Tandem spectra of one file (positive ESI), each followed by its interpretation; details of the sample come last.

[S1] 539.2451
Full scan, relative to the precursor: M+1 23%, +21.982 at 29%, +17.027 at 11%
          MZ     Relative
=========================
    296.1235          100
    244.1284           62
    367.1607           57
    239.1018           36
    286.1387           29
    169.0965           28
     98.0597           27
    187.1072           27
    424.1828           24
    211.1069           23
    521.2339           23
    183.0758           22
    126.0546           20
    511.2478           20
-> Losses from the precursor: H2O to 521.2339. It comes off at 9.5 min. CE 35.

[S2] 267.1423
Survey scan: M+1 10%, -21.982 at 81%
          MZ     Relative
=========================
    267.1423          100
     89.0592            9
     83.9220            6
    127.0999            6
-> Ion formula probably C10H20N4NaO3+. Another ion of the same compound would help confirm this. It comes off at 9.5 min. CE 35.

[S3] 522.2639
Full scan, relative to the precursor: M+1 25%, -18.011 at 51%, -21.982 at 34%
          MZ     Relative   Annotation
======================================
    522.2636          100 C21H37N7NaO7+ (precursor)
    478.2374           11 C19H33N7NaO6+ loss of C2H4O
    350.1794            6 C14H25N5NaO4+
    443.2003            4
    423.1949            4 C16H28N6NaO6+ loss of C5H9NO
    504.2533            4 C21H35N7NaO6+ loss of H2O
    293.1562            2 C9H21N6O5+
    322.1482            2 C12H21N5NaO4+
    295.1364            2 C11H20N4NaO4+
    379.1682            2 C14H24N6NaO5+
    512.2122            2
    177.2108            1
    222.1201            1 C9H17N3NaO2+
     95.9605            1
-> Ion formula probably C21H37N7NaO7+. It comes off at 9.5 min. CE 35.

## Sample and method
Sample origin: Homo sapiens
Mass spectrometer: Obitrap ID-X Tribrid
Run details: decomposition stage: Skeletonised; time: 790 days post-mortem; clinical group: deceased body donor; method: HILIC, positive ESI, metabolomics; material: tibial bone
Title: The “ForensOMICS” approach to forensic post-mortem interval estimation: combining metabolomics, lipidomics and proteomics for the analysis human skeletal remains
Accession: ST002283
